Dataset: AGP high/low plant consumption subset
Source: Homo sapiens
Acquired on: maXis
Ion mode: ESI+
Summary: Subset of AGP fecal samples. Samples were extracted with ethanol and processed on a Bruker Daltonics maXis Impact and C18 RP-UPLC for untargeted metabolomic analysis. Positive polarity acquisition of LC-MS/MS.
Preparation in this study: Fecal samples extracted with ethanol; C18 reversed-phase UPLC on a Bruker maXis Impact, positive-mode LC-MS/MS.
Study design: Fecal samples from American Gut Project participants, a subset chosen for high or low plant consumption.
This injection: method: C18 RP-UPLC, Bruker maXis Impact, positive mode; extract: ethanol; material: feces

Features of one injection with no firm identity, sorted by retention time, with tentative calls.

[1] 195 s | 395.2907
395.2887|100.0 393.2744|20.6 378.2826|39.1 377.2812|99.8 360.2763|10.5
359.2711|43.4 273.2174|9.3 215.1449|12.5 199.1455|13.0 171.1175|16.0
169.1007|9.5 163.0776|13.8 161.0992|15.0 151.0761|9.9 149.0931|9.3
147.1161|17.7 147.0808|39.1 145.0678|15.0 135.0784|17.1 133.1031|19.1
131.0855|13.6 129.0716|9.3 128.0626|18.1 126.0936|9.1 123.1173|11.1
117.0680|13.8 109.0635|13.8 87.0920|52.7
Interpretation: Losses from the precursor: H2O to 377.2812, 2 H2O to 359.2711. Candidate ion formulas, none certain: C22H39N2O4+, score 0.92. The first would be C22H38N2O4 as [M+H]+. If C22H39N2O4+: peaks explained: 377.2812 C22H37N2O3+, 359.2711 C22H35N2O2+, 215.1449 C15H19O+, 199.1455 C10H19N2O2+, 171.1175 C13H15+, 151.0761 C9H11O2+, 149.0931 C5H13N2O3+, 147.0808 C10H11O+, 131.0855 C10H11+, 123.1173 C9H15+, 87.0920 C4H11N2+. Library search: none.

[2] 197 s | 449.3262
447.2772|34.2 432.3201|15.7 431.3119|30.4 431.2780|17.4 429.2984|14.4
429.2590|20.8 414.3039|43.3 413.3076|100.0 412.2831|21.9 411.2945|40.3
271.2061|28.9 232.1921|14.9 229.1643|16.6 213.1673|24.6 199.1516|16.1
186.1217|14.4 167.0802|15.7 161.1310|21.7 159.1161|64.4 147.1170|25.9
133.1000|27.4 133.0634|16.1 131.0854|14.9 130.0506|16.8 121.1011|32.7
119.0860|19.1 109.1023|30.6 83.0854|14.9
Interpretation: Composition C27H45O5+; not identified further.

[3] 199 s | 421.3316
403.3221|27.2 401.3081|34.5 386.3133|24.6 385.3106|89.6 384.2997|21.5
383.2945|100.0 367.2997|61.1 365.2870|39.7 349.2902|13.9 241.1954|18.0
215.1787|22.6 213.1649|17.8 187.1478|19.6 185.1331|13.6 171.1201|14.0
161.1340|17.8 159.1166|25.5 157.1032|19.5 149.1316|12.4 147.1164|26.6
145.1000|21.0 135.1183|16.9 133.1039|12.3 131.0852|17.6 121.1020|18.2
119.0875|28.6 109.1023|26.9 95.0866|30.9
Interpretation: Composition C26H45O4+; not identified further.
